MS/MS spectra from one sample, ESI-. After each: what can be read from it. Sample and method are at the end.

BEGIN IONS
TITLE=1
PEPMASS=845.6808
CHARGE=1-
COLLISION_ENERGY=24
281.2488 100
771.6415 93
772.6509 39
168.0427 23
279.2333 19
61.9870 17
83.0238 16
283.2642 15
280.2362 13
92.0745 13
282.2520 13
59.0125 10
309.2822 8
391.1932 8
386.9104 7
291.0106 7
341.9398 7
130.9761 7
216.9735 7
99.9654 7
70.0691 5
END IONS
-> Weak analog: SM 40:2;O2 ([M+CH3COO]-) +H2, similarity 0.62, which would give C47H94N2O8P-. tR 11.7 min.

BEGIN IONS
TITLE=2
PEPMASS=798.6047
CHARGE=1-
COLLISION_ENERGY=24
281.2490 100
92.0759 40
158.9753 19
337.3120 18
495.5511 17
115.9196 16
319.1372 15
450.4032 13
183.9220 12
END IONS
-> Likely formula C45H86NO8P ([M-H]-, ion C45H85NO8P-). tR 11.8 min.
Peaks:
281.2490 C18H33O2-
337.3120 C22H41O2-
495.5511 C34H71O-

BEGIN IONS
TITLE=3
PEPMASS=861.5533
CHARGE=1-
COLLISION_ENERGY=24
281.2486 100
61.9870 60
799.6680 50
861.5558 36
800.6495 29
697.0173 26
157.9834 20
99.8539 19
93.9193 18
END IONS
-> Ion formula probably C45H82O13P-. A better scan would help confirm this. Some main peaks are unassigned, so the spectrum may be mixed. tR 11.3 min.

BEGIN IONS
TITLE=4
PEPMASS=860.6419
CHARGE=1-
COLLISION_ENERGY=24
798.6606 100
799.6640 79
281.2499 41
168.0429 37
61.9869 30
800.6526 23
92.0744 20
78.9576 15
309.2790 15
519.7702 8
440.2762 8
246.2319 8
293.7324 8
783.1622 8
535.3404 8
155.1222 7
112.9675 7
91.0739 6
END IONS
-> Composition C47H91NO10P-; not identified further. tR 11.6 min.

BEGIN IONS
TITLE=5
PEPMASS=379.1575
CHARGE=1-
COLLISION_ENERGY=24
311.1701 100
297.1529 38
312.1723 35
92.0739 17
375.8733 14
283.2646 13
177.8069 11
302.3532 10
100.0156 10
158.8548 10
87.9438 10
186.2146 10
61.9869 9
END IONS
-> Ranked ion formulas (unconfirmed): C20H27O5S- (score 0.21, explains 45%). tR 12.2 min.

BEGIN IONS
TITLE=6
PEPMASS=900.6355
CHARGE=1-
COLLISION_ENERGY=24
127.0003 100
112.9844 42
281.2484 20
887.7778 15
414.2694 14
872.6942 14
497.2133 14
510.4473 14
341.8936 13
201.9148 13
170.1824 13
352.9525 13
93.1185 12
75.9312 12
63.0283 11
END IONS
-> Ion formula probably C47H92NNaO11P-. Another ion of the same compound would help confirm this. tR 11.9 min.
Peaks:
112.9844 C2H2NaO4-
127.0003 C3H4NaO4-

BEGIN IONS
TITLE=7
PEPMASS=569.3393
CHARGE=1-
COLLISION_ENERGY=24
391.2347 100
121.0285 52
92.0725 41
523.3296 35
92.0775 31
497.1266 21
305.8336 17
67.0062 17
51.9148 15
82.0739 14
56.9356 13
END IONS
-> Ranked ion formulas (unconfirmed): C36H45N2O4- (score 0.12, explains 57%). tR 12.1 min.

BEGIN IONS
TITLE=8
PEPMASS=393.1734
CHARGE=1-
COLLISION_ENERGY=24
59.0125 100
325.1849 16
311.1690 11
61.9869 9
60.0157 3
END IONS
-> Ranked ion formulas (unconfirmed): C21H26FO6- (score 0.12, explains 77%). tR 11.2 min.

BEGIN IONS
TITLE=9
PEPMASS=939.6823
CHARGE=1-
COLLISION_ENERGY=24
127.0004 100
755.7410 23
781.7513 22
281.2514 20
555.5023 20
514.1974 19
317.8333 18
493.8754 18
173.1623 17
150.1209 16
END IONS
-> Ion formula probably C50H97N2NaO10P-. Another ion of the same compound would help confirm this. tR 12.1 min.
Peaks:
127.0004 C3H4NaO4-
281.2514 C18H33O2-
755.7410 C48H96N2NaO2- loss of C2HO8P

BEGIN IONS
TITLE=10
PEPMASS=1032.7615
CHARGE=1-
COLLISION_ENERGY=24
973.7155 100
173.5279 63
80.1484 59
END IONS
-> Ion formula probably C56H106NO15-. A better scan would help confirm this. Some main peaks are unassigned, so the spectrum may be mixed. tR 12.0 min.

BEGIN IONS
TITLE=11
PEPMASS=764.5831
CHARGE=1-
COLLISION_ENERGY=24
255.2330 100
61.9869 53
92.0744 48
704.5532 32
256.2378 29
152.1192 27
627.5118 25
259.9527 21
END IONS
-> Ion formula probably C41H83NO9P-. tR 11.3 min.

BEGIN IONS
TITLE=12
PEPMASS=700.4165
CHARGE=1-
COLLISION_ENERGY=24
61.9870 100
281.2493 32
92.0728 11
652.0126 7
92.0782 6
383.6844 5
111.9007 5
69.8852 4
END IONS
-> Ranked ion formulas (unconfirmed): C32H62NO15- (score 0.28, explains 62%). tR 11.6 min.

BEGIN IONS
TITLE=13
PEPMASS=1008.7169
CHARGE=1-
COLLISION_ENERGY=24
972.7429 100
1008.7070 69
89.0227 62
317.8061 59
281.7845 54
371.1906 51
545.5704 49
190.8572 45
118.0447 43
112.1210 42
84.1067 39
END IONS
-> Ion formula probably C54H103ClNO13-. Another ion of the same compound would help confirm this. Some main peaks are unassigned, so the spectrum may be mixed. tR 11.8 min.

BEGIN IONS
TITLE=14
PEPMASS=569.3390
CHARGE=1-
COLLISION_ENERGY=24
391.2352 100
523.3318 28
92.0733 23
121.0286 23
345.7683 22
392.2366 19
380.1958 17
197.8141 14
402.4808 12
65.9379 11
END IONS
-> Neutral losses: CH2O2 to 523.3318. Ranked ion formulas (unconfirmed): C29H50N2O7P- (score 0.10, explains 69%). tR 11.5 min.

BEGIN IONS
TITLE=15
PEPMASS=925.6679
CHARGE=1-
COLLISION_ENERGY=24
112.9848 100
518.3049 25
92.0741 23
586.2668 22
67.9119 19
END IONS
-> Ion formula probably C49H95N2NaO10P-. Another ion of the same compound would help confirm this. tR 11.5 min.
Peaks:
112.9848 C2H2NaO4-

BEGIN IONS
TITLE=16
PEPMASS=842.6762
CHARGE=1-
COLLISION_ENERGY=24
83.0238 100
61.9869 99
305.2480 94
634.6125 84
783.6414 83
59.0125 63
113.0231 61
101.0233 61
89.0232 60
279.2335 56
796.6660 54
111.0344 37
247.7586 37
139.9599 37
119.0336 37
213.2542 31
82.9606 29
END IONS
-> Ion formula probably C48H92NO10-. tR 11.8 min.
Peaks:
59.0125 C2H3O2-
89.0232 C3H5O3-
101.0233 C4H5O3-
279.2335 C18H31O2-
305.2480 C20H33O2-
634.6125 C41H80NO3-
783.6414 C46H87O9- loss of C2H5NO
796.6660 C47H90NO8- loss of CH2O2

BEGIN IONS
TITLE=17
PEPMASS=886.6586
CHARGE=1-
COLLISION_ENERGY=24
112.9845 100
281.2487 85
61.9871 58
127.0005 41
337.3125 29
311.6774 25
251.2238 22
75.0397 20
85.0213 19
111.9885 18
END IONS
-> Ion formula probably C49H93NO10P-. tR 11.9 min.
Peaks:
281.2487 C18H33O2-
337.3125 C22H41O2-

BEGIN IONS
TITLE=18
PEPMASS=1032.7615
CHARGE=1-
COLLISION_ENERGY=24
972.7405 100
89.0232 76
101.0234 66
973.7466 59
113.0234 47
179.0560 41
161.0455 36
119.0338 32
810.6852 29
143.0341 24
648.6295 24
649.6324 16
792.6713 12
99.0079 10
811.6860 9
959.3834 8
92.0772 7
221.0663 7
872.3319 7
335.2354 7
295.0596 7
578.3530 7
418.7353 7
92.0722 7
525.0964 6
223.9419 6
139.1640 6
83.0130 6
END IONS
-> Likely formula C54H103NO13 ([M+CH3COO]-, ion C56H106NO15-). tR 11.8 min.
Peaks:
83.0130 C4H3O2-
89.0232 C3H5O3-
92.0722 C3H10NO2-
99.0079 C4H3O3-
101.0234 C4H5O3-
113.0234 C5H5O3-
119.0338 C4H7O4-
143.0341 C6H7O4-
161.0455 C6H9O5-
179.0560 C6H11O6-
221.0663 C8H13O7-
295.0596 C17H11O5-
578.3530 C28H52NO11-
648.6295 C42H82NO3-
792.6713 C48H90NO7-
810.6852 C48H92NO8-
972.7405 C54H102NO13- loss of C2H4O2

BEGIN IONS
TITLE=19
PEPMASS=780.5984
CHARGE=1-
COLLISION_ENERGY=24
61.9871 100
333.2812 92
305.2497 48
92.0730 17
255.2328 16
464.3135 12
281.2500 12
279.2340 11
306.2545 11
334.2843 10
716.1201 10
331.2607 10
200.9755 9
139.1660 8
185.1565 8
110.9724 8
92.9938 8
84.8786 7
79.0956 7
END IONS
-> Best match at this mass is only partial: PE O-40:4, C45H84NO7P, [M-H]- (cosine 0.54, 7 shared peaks). tR 11.7 min.

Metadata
Species: Homo sapiens
Instrument: Thermo Q Exactive Orbitrap
Strain: K562
Genotype: IFITM3 overexpression
Material: cultured cells
Sample metadata: chromatography: Reversed phase; ACQUITY UPLC HSS T3 (150 x 2.1mm,1.8um); group: K562 Oe-IFITM3
Title: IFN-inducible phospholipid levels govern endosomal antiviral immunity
